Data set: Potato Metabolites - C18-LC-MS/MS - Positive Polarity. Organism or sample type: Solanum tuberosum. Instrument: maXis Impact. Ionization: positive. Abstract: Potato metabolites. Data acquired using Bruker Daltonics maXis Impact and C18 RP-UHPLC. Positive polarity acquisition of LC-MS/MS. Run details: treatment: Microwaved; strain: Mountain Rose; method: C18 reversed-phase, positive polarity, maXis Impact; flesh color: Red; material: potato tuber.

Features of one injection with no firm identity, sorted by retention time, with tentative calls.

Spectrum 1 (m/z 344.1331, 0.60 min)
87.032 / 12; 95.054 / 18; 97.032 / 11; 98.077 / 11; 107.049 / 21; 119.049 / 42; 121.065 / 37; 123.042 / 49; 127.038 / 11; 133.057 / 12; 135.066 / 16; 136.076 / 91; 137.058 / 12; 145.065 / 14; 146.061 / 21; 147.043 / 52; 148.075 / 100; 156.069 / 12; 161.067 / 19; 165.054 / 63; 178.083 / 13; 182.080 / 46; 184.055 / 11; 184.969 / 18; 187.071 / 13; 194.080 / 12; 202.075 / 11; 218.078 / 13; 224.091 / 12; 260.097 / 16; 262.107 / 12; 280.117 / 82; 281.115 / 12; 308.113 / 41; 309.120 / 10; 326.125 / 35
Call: [M+H]+ of C15H21NO8; probably N-Fructosyl tyrosine, O=C(O)C(Cc1ccc(O)cc1)NCC1(O)OC(CO)C(O)C1O or a near isomer.
Assigned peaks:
- 107.049 C7H7O+
- 119.049 C8H7O+
- 121.065 C8H9O+
- 127.038 C6H7O3+
- 135.066 C5H11O4+
- 136.076 C8H10NO+
- 145.065 C10H9O+
- 146.061 C9H8NO+
- 147.043 C9H7O2+
- 148.075 C9H10NO+
- 165.054 C9H9O3+
- 182.080 C9H12NO3+
- 194.080 C10H12NO3+
- 224.091 C11H14NO4+
- 262.107 C14H16NO4+ loss of CH6O4
- 280.117 C14H18NO5+ loss of CH2O2 + H2O
- 308.113 C15H18NO6+ loss of 2 H2O
- 309.120 C15H19NO6+•
- 326.125 C15H20NO7+ loss of H2O
Candidates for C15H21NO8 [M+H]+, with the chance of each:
- N-(1-deoxy-fructopyranos-1-yl)-tyrosine betaine, O=C(O)C(Cc1ccc(O)cc1)NCC1(O)OCC(O)C(O)C1O (0.16)
- N-Fructosyl tyrosine, O=C(O)C(Cc1ccc(O)cc1)NCC1(O)OC(CO)C(O)C1O (0.16)
- O=C(O)C(Cc1ccc(O)cc1)NCC(=O)C(O)C(O)C(O)CO (0.04)
- something else (0.64)

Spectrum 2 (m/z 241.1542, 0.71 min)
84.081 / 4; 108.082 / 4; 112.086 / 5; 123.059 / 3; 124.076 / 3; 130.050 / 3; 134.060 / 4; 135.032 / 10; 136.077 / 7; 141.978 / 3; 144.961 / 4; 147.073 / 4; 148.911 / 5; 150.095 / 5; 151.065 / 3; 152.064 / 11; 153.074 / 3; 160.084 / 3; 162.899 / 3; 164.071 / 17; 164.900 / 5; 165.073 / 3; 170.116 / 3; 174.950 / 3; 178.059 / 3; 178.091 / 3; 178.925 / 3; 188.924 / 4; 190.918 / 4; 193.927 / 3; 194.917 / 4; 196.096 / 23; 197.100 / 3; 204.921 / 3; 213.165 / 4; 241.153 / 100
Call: Tentative composition C12H21N2O3+.

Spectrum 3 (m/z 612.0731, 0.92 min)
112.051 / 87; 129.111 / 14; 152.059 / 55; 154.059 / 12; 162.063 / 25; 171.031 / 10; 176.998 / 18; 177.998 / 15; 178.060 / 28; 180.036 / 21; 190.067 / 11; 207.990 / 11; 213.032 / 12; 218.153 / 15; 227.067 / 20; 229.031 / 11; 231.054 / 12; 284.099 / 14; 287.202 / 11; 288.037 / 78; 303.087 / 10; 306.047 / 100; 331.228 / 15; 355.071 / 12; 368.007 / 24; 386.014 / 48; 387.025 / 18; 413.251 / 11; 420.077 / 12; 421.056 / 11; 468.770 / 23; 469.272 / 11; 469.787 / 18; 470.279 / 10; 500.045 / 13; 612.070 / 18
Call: Tentative composition C18H24N5O15P2+.
Assigned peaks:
- 178.060 C8H8N3O2+
- 229.031 C4H9N2O9+
- 612.070 C18H24N5O15P2+ (precursor)
Candidates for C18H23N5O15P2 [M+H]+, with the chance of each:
- Nc1ccn(C2OC3COP(=O)(O)OC4C(COP(=O)(O)OC3C2O)OC(n2ccc(=O)[nH]c2=O)C4O)c(=O)n1 (0.12)
- something else (0.88)

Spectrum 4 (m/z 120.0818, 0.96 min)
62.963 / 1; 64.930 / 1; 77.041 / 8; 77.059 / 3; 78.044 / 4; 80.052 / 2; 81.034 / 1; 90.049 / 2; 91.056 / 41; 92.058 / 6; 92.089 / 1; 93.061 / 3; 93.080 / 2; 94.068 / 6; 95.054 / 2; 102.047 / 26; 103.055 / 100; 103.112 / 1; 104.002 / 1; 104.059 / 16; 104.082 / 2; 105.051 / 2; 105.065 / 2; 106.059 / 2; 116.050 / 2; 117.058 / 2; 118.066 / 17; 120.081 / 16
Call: Mass differences fit NH3 to 103.055. Fragments with one fitting formula: 118.066 C8H8N+, 103.055 C8H7+. No confident formula. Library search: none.

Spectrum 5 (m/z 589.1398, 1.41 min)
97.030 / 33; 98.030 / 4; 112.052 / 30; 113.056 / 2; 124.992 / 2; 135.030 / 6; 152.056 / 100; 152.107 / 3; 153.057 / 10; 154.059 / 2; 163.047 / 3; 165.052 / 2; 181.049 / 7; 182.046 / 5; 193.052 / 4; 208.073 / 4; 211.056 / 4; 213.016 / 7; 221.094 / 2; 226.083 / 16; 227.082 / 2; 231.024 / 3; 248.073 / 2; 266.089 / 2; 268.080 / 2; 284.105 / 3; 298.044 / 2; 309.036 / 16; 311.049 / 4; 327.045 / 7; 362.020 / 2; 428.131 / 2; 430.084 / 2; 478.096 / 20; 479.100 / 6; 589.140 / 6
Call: [M+H]+ of C19H25N8O12P; a weak lead is Nc1ccn(C2OC(COP(=O)(O)OC3C(CO)OC(n4cnc5c(=O)[nH]c(N)nc54)C3O)C(O)C2O)c(=O)n1 or something close to it.
Assigned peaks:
- 135.030 C5H3N4O+
- 152.056 C5H6N5O+
- 589.140 C19H26N8O12P+ (precursor)
Candidates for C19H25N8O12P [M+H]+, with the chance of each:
- Nc1ccn(C2OC(COP(=O)(O)OC3C(CO)OC(n4cnc5c(=O)[nH]c(N)nc54)C3O)C(O)C2O)c(=O)n1 (0.14)
- N=c1ccn(C2OC(CO)C(O)C2OP(=O)(O)OCC2OC(n3cnc4c(O)nc(=N)[nH]c43)C(O)C2O)c(O)n1 (0.12)
- Nc1ccn(C2OC(CO)C(OP(=O)(O)OCC3OC(n4cnc5c(=O)[nH]c(N)nc54)C(O)C3O)C2O)c(=O)n1 (0.06)
- something else (0.68)

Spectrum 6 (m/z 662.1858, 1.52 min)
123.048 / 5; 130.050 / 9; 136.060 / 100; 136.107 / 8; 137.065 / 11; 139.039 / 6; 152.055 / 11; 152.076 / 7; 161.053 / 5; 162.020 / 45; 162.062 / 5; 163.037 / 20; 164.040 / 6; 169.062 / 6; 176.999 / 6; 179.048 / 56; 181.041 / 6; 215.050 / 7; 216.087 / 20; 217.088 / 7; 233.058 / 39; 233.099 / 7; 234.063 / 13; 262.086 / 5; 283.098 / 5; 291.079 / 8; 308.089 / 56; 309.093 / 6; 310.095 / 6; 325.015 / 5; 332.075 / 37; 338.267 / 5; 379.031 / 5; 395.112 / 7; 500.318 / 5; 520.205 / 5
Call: Likely formula C26H35N3O15S ([M+H]+, ion C26H36N3O15S+). This scan alone may not settle the call.
Assigned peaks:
- 123.048 C4H11O2S+
- 130.050 C5H8NO3+
- 136.060 C4H10NO4+
- 136.107 C4H14N3O2+
- 139.039 C7H7O3+
- 152.055 C4H10NO5+
- 163.037 C7H5N3O2+•
- 169.062 C7H9N2O3+
- 216.087 C9H14NO5+
- 233.099 C14H17OS+
- 283.098 C14H19O4S+

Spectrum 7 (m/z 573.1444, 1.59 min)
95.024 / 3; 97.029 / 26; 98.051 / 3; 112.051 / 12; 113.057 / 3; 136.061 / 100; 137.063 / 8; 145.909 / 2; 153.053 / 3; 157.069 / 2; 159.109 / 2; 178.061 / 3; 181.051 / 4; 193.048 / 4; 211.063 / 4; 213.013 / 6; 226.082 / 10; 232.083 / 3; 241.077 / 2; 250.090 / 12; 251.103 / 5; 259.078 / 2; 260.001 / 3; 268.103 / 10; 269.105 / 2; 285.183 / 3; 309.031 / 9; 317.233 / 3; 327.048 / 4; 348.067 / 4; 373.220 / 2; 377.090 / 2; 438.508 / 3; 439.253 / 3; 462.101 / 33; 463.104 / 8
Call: [M+H]+ of C19H25N8O11P; a weak lead is Nc1ccn(C2OC(CO)C(O)C2OP(=O)(O)OCC2OC(n3cnc4c(N)ncnc43)C(O)C2O)c(=O)n1 or something close to it.
Assigned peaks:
- 97.029 C5H5O2+
- 112.051 C4H6N3O+
Candidates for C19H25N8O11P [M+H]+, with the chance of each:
- Nc1ccn(C2OC(COP(=O)(O)OC3C(CO)OC(n4cnc5c(N)ncnc54)C3O)C(O)C2O)c(=O)n1 (0.17)
- Nc1ccn(C2OC(COP(=O)(O)OC3C(O)C(CO)OC3n3cnc4c(N)ncnc43)C(O)C2O)c(=O)n1 (0.15)
- Nc1ccn(C2OC(CO)C(O)C2OP(=O)(O)OCC2OC(n3cnc4c(N)ncnc43)C(O)C2O)c(=O)n1 (0.13)
- CpA, Nc1ccn(C2OC(CO)C(OP(=O)(O)OCC3OC(n4cnc5c(N)ncnc54)C(O)C3O)C2O)c(=O)n1 (0.05)
- something else (0.50)

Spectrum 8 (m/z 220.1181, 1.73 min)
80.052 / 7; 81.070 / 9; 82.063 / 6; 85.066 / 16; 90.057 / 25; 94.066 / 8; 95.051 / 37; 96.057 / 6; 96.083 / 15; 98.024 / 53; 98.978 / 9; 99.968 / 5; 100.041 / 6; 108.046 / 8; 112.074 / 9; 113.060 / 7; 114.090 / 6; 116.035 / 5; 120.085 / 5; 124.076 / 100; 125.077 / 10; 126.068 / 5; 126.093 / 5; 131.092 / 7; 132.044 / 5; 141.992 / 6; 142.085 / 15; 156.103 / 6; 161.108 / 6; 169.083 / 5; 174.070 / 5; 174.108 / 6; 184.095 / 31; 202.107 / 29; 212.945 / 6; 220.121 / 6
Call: Mass differences fit H2O to 202.107. Fragments with one fitting formula: 156.103 C8H14NO2+, 113.060 C6H9O2+, 81.070 C6H9+. No confident formula. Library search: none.

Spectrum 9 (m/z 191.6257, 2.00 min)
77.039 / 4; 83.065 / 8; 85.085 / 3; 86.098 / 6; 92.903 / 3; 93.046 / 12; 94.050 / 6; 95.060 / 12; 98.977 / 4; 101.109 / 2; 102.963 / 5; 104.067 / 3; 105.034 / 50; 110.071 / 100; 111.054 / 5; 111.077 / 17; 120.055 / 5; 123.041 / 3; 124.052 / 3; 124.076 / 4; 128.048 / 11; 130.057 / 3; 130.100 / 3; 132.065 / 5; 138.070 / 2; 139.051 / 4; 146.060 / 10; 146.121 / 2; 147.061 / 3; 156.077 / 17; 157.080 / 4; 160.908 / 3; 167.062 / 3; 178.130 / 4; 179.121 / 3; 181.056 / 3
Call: No confident formula. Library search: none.

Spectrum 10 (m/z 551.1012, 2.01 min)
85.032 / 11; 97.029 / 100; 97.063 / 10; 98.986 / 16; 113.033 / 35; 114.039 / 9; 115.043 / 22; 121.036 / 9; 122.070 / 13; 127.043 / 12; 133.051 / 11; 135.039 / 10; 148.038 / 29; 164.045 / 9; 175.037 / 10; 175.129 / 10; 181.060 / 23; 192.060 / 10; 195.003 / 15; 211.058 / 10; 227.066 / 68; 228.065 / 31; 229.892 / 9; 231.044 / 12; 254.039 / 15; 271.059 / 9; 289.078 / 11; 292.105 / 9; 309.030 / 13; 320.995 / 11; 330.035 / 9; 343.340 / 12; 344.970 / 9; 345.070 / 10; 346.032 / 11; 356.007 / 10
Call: Likely formula C18H23N4O14P ([M+H]+, ion C18H24N4O14P+).
Assigned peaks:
- 97.029 C5H5O2+
- 122.070 C6H8N3+
- 135.039 C3H7N2O4+
- 148.038 C6H4N4O+•
- 164.045 C7H6N3O2+
- 181.060 C8H9N2O3+
- 192.060 C5H10N3O5+
- 211.058 C4H12N4O4P+
- 228.065 C13H10NO3+
- 292.105 C10H19N3O5P+
- 346.032 C12H13NO9P+
Candidates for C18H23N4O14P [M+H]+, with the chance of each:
- Uridylyl-(3',5')-uridine, O=c1ccn(C2OC(COP(=O)(O)OC3C(CO)OC(n4ccc(=O)[nH]c4=O)C3O)C(O)C2O)c(=O)[nH]1 (0.39)
- O=c1ccn(C2OC(COP(=O)(O)OC3C(O)C(CO)OC3n3ccc(=O)[nH]c3=O)C(O)C2O)c(=O)[nH]1 (0.13)
- O=c1ccn(C2OC(COP(=O)(O)OCC3OC(n4ccc(=O)[nH]c4=O)C(O)C3O)C(O)C2O)c(=O)[nH]1 (0.05)
- O=c1ccn(C2OC(COP(=O)(O)C3(O)C(CO)OC(n4ccc(=O)[nH]c4=O)C3O)C(O)C2O)c(=O)[nH]1 (0.04)
- something else (0.39)

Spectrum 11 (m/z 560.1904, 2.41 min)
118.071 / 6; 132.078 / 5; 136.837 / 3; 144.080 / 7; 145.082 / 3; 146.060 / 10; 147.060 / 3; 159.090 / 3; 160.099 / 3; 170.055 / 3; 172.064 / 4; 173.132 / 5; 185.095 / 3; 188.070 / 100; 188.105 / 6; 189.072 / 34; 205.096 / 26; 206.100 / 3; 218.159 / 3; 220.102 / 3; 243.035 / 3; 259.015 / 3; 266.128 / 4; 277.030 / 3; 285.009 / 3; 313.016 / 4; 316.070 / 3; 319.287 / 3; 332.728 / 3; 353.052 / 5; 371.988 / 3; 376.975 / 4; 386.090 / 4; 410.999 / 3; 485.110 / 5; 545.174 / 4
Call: Fragments with one fitting formula: 173.132 C13H17+, 144.080 C10H10N+. No confident formula. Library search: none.

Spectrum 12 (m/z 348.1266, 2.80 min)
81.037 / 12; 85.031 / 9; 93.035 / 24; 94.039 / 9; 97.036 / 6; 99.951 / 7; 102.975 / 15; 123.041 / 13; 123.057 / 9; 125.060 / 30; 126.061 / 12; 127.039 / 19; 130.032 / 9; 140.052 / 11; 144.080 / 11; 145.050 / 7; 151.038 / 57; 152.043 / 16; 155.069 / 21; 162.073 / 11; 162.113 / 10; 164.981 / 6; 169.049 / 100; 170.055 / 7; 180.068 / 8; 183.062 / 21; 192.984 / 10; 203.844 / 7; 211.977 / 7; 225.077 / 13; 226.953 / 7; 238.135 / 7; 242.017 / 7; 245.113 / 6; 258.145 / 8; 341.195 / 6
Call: Tentative composition C14H22NO9+.
Assigned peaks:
- 125.060 C7H9O2+
- 127.039 C6H7O3+
- 145.050 C6H9O4+
- 151.038 C8H7O3+
- 162.113 C7H16NO3+
- 169.049 C8H9O4+
- 192.984 C4H3NO8+•
- 225.077 C11H13O5+

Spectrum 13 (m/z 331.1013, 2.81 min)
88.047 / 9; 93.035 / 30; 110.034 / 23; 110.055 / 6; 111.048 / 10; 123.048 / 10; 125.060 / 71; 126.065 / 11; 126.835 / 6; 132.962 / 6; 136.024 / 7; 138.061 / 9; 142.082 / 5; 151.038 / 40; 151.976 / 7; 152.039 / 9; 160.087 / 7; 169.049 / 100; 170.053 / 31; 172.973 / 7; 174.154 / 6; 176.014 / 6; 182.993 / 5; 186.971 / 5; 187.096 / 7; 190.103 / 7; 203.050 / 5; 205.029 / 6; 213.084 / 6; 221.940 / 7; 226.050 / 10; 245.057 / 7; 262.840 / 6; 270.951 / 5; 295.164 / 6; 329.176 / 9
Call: Likely formula C14H18O9 ([M+H]+, ion C14H19O9+).
Assigned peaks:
- 125.060 C7H9O2+
- 151.038 C8H7O3+
- 169.049 C8H9O4+
- 187.096 C9H15O4+

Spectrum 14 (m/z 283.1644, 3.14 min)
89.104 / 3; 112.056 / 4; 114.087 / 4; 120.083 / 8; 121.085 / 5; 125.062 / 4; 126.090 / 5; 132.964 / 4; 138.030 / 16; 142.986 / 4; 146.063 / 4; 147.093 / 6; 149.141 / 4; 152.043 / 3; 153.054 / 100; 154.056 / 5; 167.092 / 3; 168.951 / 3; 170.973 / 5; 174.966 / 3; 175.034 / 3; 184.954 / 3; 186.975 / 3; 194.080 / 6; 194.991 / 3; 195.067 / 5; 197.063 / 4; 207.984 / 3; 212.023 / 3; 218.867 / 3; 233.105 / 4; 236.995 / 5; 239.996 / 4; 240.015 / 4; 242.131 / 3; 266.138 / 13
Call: Likely formula C14H22N2O4 ([M+H]+, ion C14H23N2O4+).
Assigned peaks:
- 121.085 C5H13O3+
- 138.030 C7H6O3+•
- 153.054 C8H9O3+
- 194.080 C10H12NO3+ loss of C4H11NO
- 266.138 C14H20NO4+ loss of NH3

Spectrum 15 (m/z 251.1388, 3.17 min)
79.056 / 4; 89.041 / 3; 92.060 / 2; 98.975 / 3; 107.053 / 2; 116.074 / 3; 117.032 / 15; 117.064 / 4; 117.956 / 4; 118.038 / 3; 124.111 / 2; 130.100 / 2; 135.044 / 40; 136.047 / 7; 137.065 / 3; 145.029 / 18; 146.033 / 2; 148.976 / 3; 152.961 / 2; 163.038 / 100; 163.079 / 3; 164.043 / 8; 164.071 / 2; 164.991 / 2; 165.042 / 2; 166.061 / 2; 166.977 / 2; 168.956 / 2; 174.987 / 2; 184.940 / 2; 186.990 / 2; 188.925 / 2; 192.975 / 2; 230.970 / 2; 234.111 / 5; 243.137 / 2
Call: Tentative composition C13H19N2O3+. This scan alone may not settle the call.
Assigned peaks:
- 135.044 C8H7O2+
- 163.038 C9H7O3+ loss of C4H12N2
- 234.111 C13H16NO3+ loss of NH3

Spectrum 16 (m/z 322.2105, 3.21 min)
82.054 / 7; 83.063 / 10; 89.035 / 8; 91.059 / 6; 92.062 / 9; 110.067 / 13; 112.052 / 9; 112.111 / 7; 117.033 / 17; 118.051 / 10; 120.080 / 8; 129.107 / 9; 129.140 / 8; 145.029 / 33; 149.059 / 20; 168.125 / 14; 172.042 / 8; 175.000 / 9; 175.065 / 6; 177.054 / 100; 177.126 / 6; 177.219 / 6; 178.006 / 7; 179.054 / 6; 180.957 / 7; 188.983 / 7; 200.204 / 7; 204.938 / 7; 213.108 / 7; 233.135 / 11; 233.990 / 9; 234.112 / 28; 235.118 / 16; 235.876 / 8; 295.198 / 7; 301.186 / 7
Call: Likely formula C17H27N3O3 ([M+H]+, ion C17H28N3O3+). This scan alone may not settle the call.
Assigned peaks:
- 89.035 C2H5N2O2+
- 112.111 C7H14N+
- 117.033 C8H5O+
- 120.080 C8H10N+
- 145.029 C9H5O2+
- 149.059 C9H9O2+
- 177.054 C10H9O3+
- 234.112 C13H16NO3+ loss of C4H12N2
- 235.118 C13H17NO3+•
Candidates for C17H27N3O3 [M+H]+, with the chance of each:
- COc1cc(C=CC(=O)NCCCCNCCCN)ccc1O (0.32)
- COc1cc(C=CC(=O)NCCCNCCCCN)ccc1O (in silico) (0.11)
- something else (0.57)
